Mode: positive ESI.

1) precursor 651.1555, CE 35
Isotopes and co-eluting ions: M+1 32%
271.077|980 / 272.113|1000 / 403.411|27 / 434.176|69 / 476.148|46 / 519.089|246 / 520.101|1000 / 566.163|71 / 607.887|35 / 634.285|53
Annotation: The ion is C29H31O17+. This scan alone may not settle the call. RT = 57.6 min

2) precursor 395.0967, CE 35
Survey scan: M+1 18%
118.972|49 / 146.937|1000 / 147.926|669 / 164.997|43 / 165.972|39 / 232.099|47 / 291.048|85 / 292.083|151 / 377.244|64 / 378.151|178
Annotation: The ion is C18H19O10+. This scan alone may not settle the call. Some main peaks are unassigned, so the spectrum may be mixed. RT = 57.6 min

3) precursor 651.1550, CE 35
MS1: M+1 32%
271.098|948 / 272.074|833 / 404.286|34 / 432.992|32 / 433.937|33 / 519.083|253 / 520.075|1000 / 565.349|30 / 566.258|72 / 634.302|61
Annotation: The ion is C29H31O17+. This scan alone may not settle the call. RT = 57.6 min

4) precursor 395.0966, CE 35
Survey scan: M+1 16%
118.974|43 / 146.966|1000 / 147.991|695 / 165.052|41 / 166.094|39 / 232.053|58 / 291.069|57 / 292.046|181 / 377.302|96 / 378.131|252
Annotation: The ion is C18H19O10+. This scan alone may not settle the call. Some main peaks are unassigned, so the spectrum may be mixed. RT = 57.7 min

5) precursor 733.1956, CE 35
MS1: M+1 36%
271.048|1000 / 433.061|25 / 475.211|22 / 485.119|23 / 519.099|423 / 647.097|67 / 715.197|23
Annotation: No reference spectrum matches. Tentative formulas, best first: C33H34N4NaO14+, score 0.14. RT = 57.7 min

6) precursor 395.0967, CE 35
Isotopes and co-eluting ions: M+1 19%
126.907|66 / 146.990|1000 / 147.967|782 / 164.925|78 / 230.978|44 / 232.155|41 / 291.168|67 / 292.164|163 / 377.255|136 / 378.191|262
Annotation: The ion is C18H19O10+. This scan alone may not settle the call. Some main peaks are unassigned, so the spectrum may be mixed. RT = 57.7 min

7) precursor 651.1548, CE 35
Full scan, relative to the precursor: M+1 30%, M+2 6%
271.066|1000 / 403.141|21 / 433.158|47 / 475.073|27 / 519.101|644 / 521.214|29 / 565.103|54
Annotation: The ion is C29H31O17+. This scan alone may not settle the call. RT = 57.8 min

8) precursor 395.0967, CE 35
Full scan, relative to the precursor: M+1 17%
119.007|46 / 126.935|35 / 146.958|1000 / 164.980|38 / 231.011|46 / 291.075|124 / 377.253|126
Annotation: The ion is C18H19O10+. This scan alone may not settle the call. Some main peaks are unassigned, so the spectrum may be mixed. RT = 57.8 min

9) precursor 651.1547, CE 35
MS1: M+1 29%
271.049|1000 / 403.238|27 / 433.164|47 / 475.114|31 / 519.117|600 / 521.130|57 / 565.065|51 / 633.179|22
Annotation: The ion is C29H31O17+. This scan alone may not settle the call. Some main peaks are unassigned, so the spectrum may be mixed. RT = 57.8 min

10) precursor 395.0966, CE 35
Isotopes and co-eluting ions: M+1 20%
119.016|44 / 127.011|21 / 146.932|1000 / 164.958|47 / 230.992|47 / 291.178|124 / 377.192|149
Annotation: The ion is C18H19O10+. This scan alone may not settle the call. Some main peaks are unassigned, so the spectrum may be mixed. RT = 57.8 min

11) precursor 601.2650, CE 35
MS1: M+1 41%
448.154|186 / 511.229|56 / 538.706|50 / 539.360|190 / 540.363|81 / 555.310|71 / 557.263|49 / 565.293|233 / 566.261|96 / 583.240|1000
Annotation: The ion is C33H37N4O7+. This scan alone may not settle the call. Some main peaks are unassigned, so the spectrum may be mixed. RT = 57.9 min

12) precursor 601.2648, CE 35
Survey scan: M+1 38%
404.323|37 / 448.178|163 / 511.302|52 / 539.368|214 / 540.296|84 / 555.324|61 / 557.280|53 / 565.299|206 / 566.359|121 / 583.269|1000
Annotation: The ion is C33H37N4O7+. This scan alone may not settle the call. Some main peaks are unassigned, so the spectrum may be mixed. RT = 57.9 min

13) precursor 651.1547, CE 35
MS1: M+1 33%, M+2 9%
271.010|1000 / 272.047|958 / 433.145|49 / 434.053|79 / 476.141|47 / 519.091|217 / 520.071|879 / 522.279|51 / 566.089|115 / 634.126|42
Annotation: The ion is C29H31O17+. This scan alone may not settle the call. RT = 58.0 min

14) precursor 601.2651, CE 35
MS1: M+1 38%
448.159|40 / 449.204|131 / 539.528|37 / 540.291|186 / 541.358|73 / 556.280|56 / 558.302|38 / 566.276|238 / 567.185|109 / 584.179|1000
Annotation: The ion is C33H37N4O7+. This scan alone may not settle the call. Some main peaks are unassigned, so the spectrum may be mixed. RT = 58.0 min

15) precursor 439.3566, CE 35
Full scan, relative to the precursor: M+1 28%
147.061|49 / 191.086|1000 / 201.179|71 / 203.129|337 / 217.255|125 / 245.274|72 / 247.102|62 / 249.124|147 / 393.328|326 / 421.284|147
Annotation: Tentative composition C30H47O2+. This scan alone may not settle the call. Some main peaks are unassigned, so the spectrum may be mixed. RT = 58.0 min

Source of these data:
Listed for the study as a whole: Petroselinum crispum, blank sample
Mass spectrometer: LTQ-FT (Thermo Fisher Scientific)
This injection: treatment: greenhouse grown, 34S labeled; cultivar: Paramount; organism: Petroselinum crispum; tissue: shoot
Data set: LC-MS analysis of parsley
Repository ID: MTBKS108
